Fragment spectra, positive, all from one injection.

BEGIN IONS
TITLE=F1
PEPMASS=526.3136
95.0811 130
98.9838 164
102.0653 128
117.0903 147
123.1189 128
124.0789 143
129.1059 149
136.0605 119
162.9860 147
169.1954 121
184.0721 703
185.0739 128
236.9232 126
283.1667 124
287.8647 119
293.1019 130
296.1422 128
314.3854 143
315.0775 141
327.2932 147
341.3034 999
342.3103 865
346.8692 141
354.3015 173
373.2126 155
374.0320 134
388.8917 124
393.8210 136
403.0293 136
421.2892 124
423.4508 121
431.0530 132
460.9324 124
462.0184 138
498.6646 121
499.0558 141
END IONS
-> Fragments: 341.3034 C21H41O3+, 98.9838 H4O4P+. Likely the lipid LPS 18:0 (C24H48NO9P, [M+H]+). Retention time: 10.0 min.

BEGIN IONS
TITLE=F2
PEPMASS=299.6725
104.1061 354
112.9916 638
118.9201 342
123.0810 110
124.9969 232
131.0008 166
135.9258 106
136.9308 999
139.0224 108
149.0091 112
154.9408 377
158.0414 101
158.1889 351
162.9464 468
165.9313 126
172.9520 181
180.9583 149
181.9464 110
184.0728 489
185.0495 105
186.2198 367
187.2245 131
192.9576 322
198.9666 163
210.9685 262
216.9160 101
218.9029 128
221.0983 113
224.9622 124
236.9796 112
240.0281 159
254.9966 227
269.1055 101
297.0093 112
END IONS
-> Reads as inorganic or metal-containing ion. Retention time: 9.4 min.

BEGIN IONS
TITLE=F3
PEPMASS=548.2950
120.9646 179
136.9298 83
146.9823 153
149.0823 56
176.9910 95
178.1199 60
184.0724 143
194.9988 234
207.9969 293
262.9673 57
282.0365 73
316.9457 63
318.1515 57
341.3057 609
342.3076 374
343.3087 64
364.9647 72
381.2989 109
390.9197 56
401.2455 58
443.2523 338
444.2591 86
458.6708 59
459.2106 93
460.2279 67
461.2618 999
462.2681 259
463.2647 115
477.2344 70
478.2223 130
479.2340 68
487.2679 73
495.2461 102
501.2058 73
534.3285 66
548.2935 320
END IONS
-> Fragment formulas: 341.3057 C21H41O3+, 207.9969 C3H8NNaO6P+. A weak lead: LPS 18:0, C24H48NO9P, [M+Na]+. Retention time: 9.3 min.

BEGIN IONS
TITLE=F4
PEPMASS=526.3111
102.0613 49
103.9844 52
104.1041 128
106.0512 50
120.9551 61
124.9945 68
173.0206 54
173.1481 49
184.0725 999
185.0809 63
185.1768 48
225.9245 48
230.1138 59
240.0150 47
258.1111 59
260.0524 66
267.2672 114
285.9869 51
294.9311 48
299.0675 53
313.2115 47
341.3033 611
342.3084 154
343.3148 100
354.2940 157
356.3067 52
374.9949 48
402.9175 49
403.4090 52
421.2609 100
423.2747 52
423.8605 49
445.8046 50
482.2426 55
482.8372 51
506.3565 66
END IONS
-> Fragments: 341.3033 C21H41O3+, 267.2672 C18H35O+. A weak lead: LPS 18:0, C24H48NO9P, [M+H]+. Retention time: 9.8 min.

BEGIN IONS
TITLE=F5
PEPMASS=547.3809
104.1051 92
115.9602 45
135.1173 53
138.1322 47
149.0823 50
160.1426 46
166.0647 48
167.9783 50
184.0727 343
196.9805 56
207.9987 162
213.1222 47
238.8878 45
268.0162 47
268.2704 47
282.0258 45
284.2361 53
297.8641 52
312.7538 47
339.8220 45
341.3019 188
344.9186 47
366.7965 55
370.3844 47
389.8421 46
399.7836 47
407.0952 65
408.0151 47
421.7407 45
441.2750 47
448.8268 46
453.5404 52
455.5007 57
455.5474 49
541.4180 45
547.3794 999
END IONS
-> Small ions: 160.1426 C7H18N3O+, 135.1173 C10H15+. No confident formula. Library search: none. Retention time: 9.2 min.

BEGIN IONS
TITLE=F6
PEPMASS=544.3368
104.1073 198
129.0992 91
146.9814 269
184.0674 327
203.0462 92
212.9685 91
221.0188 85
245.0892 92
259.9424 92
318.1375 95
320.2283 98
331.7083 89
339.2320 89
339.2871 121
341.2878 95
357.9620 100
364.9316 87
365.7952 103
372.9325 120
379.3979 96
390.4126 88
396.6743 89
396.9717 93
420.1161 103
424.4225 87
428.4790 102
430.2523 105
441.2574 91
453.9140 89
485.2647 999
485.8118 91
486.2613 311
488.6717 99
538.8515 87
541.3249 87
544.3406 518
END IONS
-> Neutral losses: C3H9N to 485.2647. Small ions: 104.1073 C5H14NO+. No confident formula. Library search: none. Retention time: 8.9 min.

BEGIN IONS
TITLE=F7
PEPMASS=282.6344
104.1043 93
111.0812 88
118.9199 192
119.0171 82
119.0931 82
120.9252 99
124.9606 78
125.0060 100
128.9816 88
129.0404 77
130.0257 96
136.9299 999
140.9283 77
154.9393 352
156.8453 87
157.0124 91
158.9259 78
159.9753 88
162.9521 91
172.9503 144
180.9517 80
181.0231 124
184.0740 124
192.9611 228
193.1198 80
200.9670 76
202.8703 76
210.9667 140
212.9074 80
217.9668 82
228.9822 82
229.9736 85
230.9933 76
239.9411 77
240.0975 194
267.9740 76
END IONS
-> Reads as inorganic or metal-containing ion. This scan alone may not settle the call. Retention time: 9.3 min.

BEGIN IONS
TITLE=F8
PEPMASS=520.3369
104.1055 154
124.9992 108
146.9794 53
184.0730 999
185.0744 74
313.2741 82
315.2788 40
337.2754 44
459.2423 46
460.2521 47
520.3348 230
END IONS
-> C26H51NO7P+; most likely C26H50NO7P as [M+H]+. No structure assigned. Likely class: Glycerophospholipids. Retention time: 8.6 min.

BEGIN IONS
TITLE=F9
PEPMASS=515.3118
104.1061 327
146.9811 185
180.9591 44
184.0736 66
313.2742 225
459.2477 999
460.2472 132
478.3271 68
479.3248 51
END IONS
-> Neutral losses: C4H8 to 459.2477. Small ions: 104.1061 C5H14NO+. No confident formula. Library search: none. Retention time: 8.7 min.

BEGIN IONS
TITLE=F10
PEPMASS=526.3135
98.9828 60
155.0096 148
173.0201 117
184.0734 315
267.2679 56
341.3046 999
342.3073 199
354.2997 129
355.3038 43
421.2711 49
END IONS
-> A weak lead: LPS 18:0, C24H48NO9P, [M+H]+. Retention time: 9.3 min.

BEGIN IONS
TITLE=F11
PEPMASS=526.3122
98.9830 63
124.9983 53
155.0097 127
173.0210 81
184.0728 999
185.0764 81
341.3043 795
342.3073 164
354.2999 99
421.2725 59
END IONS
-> Fragments: 341.3043 C21H41O3+, 155.0097 C3H8O5P+. A weak lead: LPS 18:0, C24H48NO9P, [M+H]+. Retention time: 9.3 min.

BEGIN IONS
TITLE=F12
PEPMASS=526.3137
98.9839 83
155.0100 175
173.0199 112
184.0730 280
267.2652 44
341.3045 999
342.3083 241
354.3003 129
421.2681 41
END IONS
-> A weak lead: LPS 18:0, C24H48NO9P, [M+H]+. Retention time: 9.3 min.

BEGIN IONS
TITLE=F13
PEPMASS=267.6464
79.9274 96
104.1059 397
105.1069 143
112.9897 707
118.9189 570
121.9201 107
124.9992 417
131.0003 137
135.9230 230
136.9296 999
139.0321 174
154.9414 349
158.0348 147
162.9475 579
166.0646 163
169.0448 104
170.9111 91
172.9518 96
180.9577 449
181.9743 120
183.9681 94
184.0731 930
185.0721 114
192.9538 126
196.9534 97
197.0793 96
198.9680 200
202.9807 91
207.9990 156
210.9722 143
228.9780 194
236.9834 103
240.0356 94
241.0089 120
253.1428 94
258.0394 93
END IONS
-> Reads as inorganic or metal-containing ion. This scan alone may not settle the call. Retention time: 8.7 min.

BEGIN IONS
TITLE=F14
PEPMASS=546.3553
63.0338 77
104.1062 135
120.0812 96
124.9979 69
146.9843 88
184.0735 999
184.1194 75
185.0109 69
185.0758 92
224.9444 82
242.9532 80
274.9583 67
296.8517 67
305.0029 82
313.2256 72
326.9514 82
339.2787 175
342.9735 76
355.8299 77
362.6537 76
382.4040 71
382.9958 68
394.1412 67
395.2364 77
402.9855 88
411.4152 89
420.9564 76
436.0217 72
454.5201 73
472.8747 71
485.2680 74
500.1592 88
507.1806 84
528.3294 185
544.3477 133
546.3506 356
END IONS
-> A weak lead: LPC 20:3, C28H52NO7P, [M+H]+. Retention time: 8.8 min.

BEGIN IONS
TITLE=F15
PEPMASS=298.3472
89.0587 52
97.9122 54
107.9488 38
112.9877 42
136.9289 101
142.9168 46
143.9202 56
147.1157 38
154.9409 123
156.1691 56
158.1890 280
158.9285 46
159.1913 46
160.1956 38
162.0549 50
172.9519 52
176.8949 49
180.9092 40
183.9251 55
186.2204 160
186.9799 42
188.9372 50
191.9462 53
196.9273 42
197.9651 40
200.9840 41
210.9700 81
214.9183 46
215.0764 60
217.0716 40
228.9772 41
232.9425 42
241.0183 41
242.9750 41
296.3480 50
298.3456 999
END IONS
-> Fragments: 186.2204 C12H28N+, 158.1890 C10H24N+. Tentative composition C20H44N+. Retention time: 9.4 min.

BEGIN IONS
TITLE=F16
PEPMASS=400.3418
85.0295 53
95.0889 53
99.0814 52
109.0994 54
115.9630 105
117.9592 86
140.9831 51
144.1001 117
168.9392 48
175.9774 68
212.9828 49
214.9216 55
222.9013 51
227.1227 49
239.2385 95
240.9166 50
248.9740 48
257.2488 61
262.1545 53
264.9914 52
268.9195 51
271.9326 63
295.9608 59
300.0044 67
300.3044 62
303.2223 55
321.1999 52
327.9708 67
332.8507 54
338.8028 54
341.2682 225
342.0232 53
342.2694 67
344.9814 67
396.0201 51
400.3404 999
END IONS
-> Neutral losses: C3H9N to 341.2682. Composition C23H46NO4+; not identified further. Retention time: 9.2 min.

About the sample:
Organism or sample type: Mus musculus
MS platform: maXis
Preparation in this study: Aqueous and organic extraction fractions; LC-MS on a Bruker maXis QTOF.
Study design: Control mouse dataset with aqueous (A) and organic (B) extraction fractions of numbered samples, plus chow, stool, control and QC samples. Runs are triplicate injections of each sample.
Extract: aqueous
Study: Mouse dataset
